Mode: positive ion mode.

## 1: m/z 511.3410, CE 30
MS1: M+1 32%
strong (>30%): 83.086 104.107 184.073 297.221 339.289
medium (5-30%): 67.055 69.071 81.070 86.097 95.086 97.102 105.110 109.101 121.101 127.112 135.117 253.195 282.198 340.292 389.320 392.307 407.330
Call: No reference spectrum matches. Formula: undetermined. Fragments with one fitting formula: 135.117 C10H15+, 127.112 C8H15O+, 121.101 C9H13+, 109.101 C8H13+, 104.107 C5H14NO+, 97.102 C7H13+, 95.086 C7H11+, 86.097 C5H12N+, 83.086 C6H11+, 81.070 C6H9+, 69.071 C5H9+. RT 12.7 min.

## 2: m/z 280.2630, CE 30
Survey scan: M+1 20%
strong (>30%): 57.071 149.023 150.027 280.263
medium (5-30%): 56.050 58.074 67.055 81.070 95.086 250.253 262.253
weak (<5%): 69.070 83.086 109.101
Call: Best ion formula, uncertain: C18H34NO+. Some main peaks are unassigned, so the spectrum may be mixed. RT 12.7 min.

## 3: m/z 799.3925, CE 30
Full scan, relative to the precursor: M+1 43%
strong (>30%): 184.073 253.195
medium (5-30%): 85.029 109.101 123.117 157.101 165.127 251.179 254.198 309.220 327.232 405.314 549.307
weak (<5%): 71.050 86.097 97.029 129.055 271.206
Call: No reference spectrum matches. Formula: undetermined. Fragments with one fitting formula: 157.101 C12H13+, 123.117 C9H15+, 109.101 C8H13+, 85.029 C4H5O2+. RT 12.7 min.

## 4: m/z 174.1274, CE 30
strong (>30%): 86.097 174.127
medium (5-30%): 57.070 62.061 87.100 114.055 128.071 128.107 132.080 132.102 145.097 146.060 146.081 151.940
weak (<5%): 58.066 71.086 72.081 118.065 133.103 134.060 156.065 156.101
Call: Best ion formula, uncertain: C12H16N+. (p = 0.56) The spectrum may be mixed. RT 12.8 min.
Candidates for C12H15N [M+H]+, with the chance of each: 0.13 3-(2-methylpropyl)-1H-indole, CC(C)Cc1c[nH]c2ccccc12 | 0.06 3-butyl-1H-indole, CCCCc1c[nH]c2ccccc12 | 0.81 none of these
Peak assignments: 57.070 = C4H9+ | 58.066 = C3H8N+ | 71.086 = C5H11+ | 72.081 = C4H10N+ | 86.097 = C5H12N+ (C7H4 lost) | 118.065 = C8H8N+ (C4H8 lost) | 132.080 = C9H10N+ (C3H6 lost) | 174.127 = C12H16N+ precursor

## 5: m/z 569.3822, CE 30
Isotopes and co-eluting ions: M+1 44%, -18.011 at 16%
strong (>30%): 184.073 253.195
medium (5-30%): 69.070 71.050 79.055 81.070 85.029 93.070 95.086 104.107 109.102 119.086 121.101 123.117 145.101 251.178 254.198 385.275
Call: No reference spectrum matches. Formula: undetermined. Fragments with one fitting formula: 145.101 C11H13+, 123.117 C9H15+, 121.101 C9H13+, 119.086 C9H11+, 109.102 C8H13+, 104.107 C5H14NO+, 95.086 C7H11+, 93.070 C7H9+, 85.029 C4H5O2+, 81.070 C6H9+, 79.055 C6H7+, 71.050 C4H7O+, 69.070 C5H9+. RT 12.7 min.

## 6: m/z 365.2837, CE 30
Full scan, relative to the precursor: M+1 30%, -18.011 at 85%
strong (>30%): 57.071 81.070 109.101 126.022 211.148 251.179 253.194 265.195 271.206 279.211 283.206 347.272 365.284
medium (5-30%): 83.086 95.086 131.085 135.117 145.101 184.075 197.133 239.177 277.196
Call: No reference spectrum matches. Formula: undetermined. Fragments with one fitting formula: 135.117 C10H15+, 109.101 C8H13+, 95.086 C7H11+, 83.086 C6H11+, 81.070 C6H9+. RT 12.7 min.

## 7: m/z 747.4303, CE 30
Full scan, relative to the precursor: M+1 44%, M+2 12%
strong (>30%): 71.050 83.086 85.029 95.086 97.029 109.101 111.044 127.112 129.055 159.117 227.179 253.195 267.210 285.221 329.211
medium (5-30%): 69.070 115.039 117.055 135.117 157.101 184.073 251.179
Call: Best ion formula, uncertain: C41H63O12+. (p = 0.81). RT 12.7 min.
Peak assignments: 69.070 = C5H9+ | 71.050 = C4H7O+ | 83.086 = C6H11+ | 85.029 = C4H5O2+ | 95.086 = C7H11+ | 97.029 = C5H5O2+ | 109.101 = C8H13+ | 111.044 = C6H7O2+ | 115.039 = C5H7O3+ | 117.055 = C5H9O3+ | 127.112 = C8H15O+ | 129.055 = C6H9O3+ | 135.117 = C10H15+ | 157.101 = C12H13+ | 159.117 = C12H15+ | 184.073 = C9H12O4+• | 227.179 = C17H23+ | 251.179 = C19H23+ | 253.195 = C19H25+ | 329.211 = C21H29O3+

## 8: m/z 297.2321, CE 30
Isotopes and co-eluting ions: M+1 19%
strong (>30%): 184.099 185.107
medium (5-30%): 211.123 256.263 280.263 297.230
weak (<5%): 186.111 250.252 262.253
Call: [M+H]+ of C20H28N2; a weak lead is N-(1-Methylheptyl)-N'-phenyl-1,4-benzenediamine, CCCCCCC(C)Nc1ccc(Nc2ccccc2)cc1 or something close to it. Class: Organonitrogen compounds. (p = 0.65). RT 12.7 min.
Candidates for C20H28N2 [M+H]+, with the chance of each: 0.36 N-(1-Methylheptyl)-N'-phenyl-1,4-benzenediamine, CCCCCCC(C)Nc1ccc(Nc2ccccc2)cc1 | 0.09 1-N-(2-ethylhexyl)-4-N-phenylbenzene-1,4-diamine, CCCCC(CC)CNc1ccc(Nc2ccccc2)cc1 | 0.04 1-N-octyl-4-N-phenylbenzene-1,4-diamine, CCCCCCCCNc1ccc(Nc2ccccc2)cc1 | 0.51 none of these
Peak assignments: 184.099 = C12H12N2+• | 185.107 = C12H13N2+ | 211.123 = C14H15N2+ (C6H14 lost) | 297.230 = C20H29N2+ precursor

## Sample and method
Organism: Mus musculus
Instrument: Thermo Q Exactive Orbitrap
Study design: Mice underwent unilateral renal ischemia-reperfusion (UIR) or sham surgery, then received FG4592 or vehicle daily for 18 days. Kidney metabolomes at day 21 were compared to study the AKI to CKD transition and the effect of FG4592.
Strain: C57BL/6
Time: day 21 after surgery
Material: kidney
Treatment: unilateral ischemia-reperfusion (UIR)
Method: positive mode
Title: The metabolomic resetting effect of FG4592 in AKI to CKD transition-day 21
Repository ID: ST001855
